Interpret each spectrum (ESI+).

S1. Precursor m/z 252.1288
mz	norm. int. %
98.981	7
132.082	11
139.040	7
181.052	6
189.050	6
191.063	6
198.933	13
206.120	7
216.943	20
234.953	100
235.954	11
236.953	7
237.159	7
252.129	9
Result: Likely inorganic or metal-containing ion. tR 136 s.

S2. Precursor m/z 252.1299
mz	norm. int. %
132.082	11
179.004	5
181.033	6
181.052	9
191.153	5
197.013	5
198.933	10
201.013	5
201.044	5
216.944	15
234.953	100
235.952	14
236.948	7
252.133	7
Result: Likely inorganic or metal-containing ion. tR 137 s.

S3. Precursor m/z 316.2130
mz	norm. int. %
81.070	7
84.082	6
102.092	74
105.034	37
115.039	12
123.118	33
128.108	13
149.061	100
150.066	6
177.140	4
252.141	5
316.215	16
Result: C16H30NO5+; most likely C16H29NO5 as [M+H]+. No structure assigned. Class: Fatty Acyls. tR 138 s.
Annotated peaks: m/z 316.215 precursor | m/z 149.061 C9H9O2+ | m/z 128.108 C7H14NO+ | m/z 123.118 C9H15+ | m/z 115.039 C5H7O3+ | m/z 105.034 C7H5O+ | m/z 102.092 C5H12NO+ | m/z 84.082 C5H10N+ | m/z 81.070 C6H9+
Possible structures for C16H29NO5 [M+H]+ (probability): 21% COC(=O)CCC(=O)OCCN1C(C)(C)CC(O)CC1(C)C | 6% COC(=O)CCC(=O)OC1CC(C)(C)N(CCO)C(C)(C)C1 (in silico) | 73% none of these

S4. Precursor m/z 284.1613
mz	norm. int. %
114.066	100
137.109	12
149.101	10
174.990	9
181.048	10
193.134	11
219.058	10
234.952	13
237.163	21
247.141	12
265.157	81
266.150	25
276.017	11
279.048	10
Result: Losses from the precursor: H2O to 266.150. Small ions: 137.109 C8H13N2+. No confident formula. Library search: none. tR 147 s.

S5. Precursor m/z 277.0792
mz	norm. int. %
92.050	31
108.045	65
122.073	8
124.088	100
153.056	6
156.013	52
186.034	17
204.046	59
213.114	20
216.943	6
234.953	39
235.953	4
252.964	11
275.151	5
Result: Tentative composition C12H13N4O2S+. tR 149 s.
Annotated peaks: m/z 213.114 C12H13N4+ | m/z 186.034 C6H8N3O2S+ | m/z 156.013 C6H6NO2S+ | m/z 124.088 C6H10N3+ | m/z 108.045 C6H6NO+ | m/z 92.050 C6H6N+

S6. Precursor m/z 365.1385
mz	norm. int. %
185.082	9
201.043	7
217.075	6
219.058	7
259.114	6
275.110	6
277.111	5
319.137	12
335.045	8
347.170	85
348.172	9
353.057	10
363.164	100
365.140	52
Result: Composition C20H22NaO5+; not identified further. This ion alone may not settle the call. Some main peaks are unassigned, so the spectrum may be mixed. tR 152 s.

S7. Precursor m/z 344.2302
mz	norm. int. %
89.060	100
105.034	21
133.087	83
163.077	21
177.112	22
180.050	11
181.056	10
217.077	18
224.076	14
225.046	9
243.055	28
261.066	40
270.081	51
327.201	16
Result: [M+NH4]+ of C14H30O8; best candidate, uncertain: heptaethylene glycol, OCCOCCOCCOCCOCCOCCOCCO. tR 155 s.
Annotated peaks: m/z 327.201 C14H31O8+ | m/z 180.050 C5H10NO6+ | m/z 177.112 C8H17O4+ | m/z 163.077 C10H11O2+ | m/z 133.087 C6H13O3+ | m/z 105.034 C7H5O+ | m/z 89.060 C4H9O2+
Possible structures for C14H30O8 [M+NH4]+ (probability): 56% heptaethylene glycol, OCCOCCOCCOCCOCCOCCOCCO | 44% none of these

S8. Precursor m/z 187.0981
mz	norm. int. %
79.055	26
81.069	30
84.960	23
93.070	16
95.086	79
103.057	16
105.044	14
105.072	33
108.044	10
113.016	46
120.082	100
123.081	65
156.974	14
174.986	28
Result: Tentative formulas, best first: C10H11N4+ 0.70. If right, neutral C10H10N4, [M+H]+. Assuming C10H11N4+: assigned ions: 120.082 C8H10N+, 105.072 C8H9+, 105.044 C6H5N2+, 93.070 C7H9+, 81.069 C6H9+, 79.055 C6H7+. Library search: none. tR 157 s.

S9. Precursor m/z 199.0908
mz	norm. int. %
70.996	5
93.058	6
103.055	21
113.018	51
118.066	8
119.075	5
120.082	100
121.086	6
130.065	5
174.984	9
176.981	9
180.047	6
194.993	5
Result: Tentative formulas, best first: C9H15N2OS+ 0.70. If right, neutral C9H14N2OS, [M+H]+. Assuming C9H15N2OS+: peaks explained: 130.065 C9H8N+, 120.082 C8H10N+, 118.066 C8H8N+, 113.018 C4H5N2S+, 103.055 C8H7+, 70.996 C3H3S+. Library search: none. tR 159 s.

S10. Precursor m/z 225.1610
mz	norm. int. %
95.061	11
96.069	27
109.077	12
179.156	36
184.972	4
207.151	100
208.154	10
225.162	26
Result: [M+H]+ of C12H20N2O2; best candidate, uncertain: 8-(1-methylimidazol-2-yl)octanoic acid, Cn1ccnc1CCCCCCCC(=O)O. Class: Fatty Acyls. tR 163 s.
Annotated peaks: m/z 225.162 precursor | m/z 207.151 C12H19N2O+ | m/z 179.156 C11H19N2+ | m/z 109.077 C6H9N2+ | m/z 95.061 C5H7N2+
Possible structures for C12H20N2O2 [M+H]+ (probability): 50% 8-(1-methylimidazol-2-yl)octanoic acid, Cn1ccnc1CCCCCCCC(=O)O | 50% none of these

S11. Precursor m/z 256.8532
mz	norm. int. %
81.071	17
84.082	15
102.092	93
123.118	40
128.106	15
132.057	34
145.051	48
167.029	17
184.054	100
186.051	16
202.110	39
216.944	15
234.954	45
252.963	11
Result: No confident formula. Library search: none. tR 165 s.

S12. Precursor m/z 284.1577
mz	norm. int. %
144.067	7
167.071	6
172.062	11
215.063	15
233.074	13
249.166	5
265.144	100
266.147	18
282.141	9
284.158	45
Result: Tentative formulas, best first: C13H22N3O4+ 0.28. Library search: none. tR 167 s.

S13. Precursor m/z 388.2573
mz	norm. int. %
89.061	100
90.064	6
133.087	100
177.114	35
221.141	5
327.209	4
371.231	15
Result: [M+NH4]+ of C16H34O9, probably Octaethylene glycol, OCCOCCOCCOCCOCCOCCOCCOCCO. Class: Organooxygen compounds. tR 168 s.
Annotated peaks: m/z 371.231 C16H35O9+ | m/z 177.114 C8H17O4+ (*CCOCCOCCOCCO) | m/z 133.087 C6H13O3+ (*CCOCCOCCO) | m/z 89.061 C4H9O2+ (*CCOCCO)
Possible structures for C16H34O9 [M+NH4]+ (probability): 88% Octaethylene glycol, OCCOCCOCCOCCOCCOCCOCCOCCO | 12% none of these

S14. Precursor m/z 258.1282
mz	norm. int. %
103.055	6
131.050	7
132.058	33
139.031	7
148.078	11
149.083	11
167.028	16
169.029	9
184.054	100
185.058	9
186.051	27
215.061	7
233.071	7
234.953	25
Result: C13H21ClNO2+; most likely C13H20ClNO2 as [M+H]+. No structure assigned. This scan alone may not settle the call. tR 169 s.
Annotated peaks: m/z 184.054 C9H11ClNO+ | m/z 139.031 C8H8Cl+ | m/z 132.058 C6H11ClN+ | m/z 131.050 C9H7O+ | m/z 103.055 C8H7+
Possible structures for C13H20ClNO2 [M+H]+ (probability): 19% CC(NC(C)(C)C)C(O)c1ccc(O)c(Cl)c1 | 81% none of these

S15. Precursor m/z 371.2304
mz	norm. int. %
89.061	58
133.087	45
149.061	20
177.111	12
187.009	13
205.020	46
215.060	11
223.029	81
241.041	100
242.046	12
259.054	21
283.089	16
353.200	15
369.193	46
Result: Tentative composition C16H35O9+. This scan alone may not settle the call. Some main peaks are unassigned, so the spectrum may be mixed. tR 170 s.

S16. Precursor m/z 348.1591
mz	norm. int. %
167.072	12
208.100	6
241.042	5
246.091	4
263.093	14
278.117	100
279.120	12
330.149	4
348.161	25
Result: Tentative composition C17H22N3O5+. tR 173 s.
Annotated peaks: m/z 330.149 C17H20N3O4+ | m/z 278.117 C13H16N3O4+ | m/z 263.093 C14H15O5+ | m/z 246.091 C12H12N3O3+ | m/z 167.072 C9H11O3+

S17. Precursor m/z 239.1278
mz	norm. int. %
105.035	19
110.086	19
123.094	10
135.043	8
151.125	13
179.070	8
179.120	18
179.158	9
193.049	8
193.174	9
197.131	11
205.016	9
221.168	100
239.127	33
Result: Losses from the precursor: C5H7NO3 to 110.086. No confident formula. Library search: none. tR 174 s.

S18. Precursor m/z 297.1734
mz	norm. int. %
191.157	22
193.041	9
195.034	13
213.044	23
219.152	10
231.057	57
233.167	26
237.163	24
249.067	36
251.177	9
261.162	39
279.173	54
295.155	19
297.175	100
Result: No confident formula. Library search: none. tR 176 s.

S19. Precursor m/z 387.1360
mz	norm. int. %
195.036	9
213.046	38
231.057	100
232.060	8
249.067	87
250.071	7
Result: Likely metal adduct ion. tR 180 s.

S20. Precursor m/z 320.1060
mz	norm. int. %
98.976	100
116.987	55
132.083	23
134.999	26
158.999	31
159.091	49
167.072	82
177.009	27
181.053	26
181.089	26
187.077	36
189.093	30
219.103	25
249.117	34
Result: Probably not a sample metabolite as such: calcium adduct ion, CaC14H20N2O4+. tR 187 s.

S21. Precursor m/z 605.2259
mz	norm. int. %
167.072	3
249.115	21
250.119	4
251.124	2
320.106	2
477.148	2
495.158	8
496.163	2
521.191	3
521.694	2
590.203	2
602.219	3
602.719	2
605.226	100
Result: Likely Lyoniresinol 9'-glucoside, COc1cc(C2c3c(cc(OC)c(O)c3OC)CC(CO)C2COC2OC(CO)C(O)C(O)C2O)cc(OC)c1O or a close isomer (C28H38O13, [M+Na]+). tR 188 s.
Annotated peaks: m/z 249.115 C14H17O4+ | m/z 167.072 C9H11O3+
Possible structures for C28H38O13 [M+Na]+ (probability): 46% Lyoniresinol 9'-glucoside, COc1cc(C2c3c(cc(OC)c(O)c3OC)CC(CO)C2COC2OC(CO)C(O)C(O)C2O)cc(OC)c1O | 12% Lyoniresinol 9-glucoside, COc1cc(C2c3c(cc(OC)c(O)c3OC)CC(COC3OC(CO)C(O)C(O)C3O)C2CO)cc(OC)c1O | 10% COc1cc(C2c3c(cc(OC)c(OC)c3O)CC(CO)C2COC2OC(CO)C(O)C(O)C2O)cc(OC)c1O | 7% COc1cc(C2c3cc(OC)c(OC4OC(CO)C(O)C(O)C4O)c(OC)c3CC(CO)C2CO)cc(OC)c1O | 7% COc1cc(C2c3cc(OC)c(O)c(OC)c3CC(CO)C2COC2OC(CO)C(O)C(O)C2O)cc(OC)c1O | 18% none of these

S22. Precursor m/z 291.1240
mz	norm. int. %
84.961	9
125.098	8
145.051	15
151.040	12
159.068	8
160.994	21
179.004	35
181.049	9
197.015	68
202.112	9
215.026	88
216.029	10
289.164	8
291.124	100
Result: Tentative composition C14H20NaO5+. This scan alone may not settle the call. Some main peaks are unassigned, so the spectrum may be mixed. tR 189 s.

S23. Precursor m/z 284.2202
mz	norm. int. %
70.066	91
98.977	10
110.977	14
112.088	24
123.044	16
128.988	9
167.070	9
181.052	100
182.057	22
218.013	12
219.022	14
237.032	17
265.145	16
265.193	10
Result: Tentative composition C16H30NO3+. This scan alone may not settle the call. Some main peaks are unassigned, so the spectrum may be mixed. tR 196 s.

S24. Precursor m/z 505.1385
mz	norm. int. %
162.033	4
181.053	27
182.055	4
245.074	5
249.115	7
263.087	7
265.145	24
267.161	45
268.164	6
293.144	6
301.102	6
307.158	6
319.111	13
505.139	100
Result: Tentative composition C22H26NaO12+. This scan alone may not settle the call. tR 198 s.
Annotated peaks: m/z 301.102 C15H18NaO5+ | m/z 267.161 C15H23O4+ | m/z 265.145 C15H21O4+ | m/z 249.115 C14H17O4+
Possible structures for C22H26O12 [M+Na]+ (probability): 7% 4-Hydroxy-2-methoxyphenol 1-O-(6-O-syringoyl)glucoside, COc1cc(O)ccc1OC1OC(COC(=O)c2cc(OC)c(O)c(OC)c2)C(O)C(O)C1O | 6% COc1cc(OC2OC(COC(=O)c3cc(OC)c(O)c(OC)c3)C(O)C(O)C2O)ccc1O | 87% none of these

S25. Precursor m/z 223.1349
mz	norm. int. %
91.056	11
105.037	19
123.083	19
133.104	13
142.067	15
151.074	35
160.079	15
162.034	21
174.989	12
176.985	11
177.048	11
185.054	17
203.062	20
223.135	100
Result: Tentative composition C13H19O3+. This scan alone may not settle the call. Some main peaks are unassigned, so the spectrum may be mixed. tR 202 s.

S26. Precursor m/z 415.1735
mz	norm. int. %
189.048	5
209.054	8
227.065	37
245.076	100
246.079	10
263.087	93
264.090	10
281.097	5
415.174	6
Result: Tentative formulas, best first: C19H31N2O4S2+ 0.08. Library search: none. tR 212 s.

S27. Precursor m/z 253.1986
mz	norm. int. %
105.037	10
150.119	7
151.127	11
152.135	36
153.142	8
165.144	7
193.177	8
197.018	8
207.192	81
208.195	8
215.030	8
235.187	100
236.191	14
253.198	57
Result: Losses from the precursor: H2O to 235.187, CH2O2 to 207.192. No confident formula. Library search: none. tR 219 s.

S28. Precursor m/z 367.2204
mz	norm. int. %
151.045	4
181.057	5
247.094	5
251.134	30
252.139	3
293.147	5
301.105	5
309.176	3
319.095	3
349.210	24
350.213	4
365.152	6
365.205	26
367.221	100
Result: Losses from the precursor: H2O to 349.210. Tentative formulas, best first: C14H31N4O7+ 0.10. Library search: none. tR 227 s.

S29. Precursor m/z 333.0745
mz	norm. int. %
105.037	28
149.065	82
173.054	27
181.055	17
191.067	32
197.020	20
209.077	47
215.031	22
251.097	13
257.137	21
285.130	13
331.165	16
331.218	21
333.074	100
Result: Small ions: 173.054 C6H9N2O4+. Tentative formulas, best first: C12H17N2O7S+ 0.10. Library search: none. tR 232 s.

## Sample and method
Sample origin: Homo sapiens
Instrument: impact
Clinical group: healthy
Material: feces
Extract: methanol-water (1:1)
Method: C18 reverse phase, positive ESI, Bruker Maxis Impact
Study: SEED Grants - - Fecal
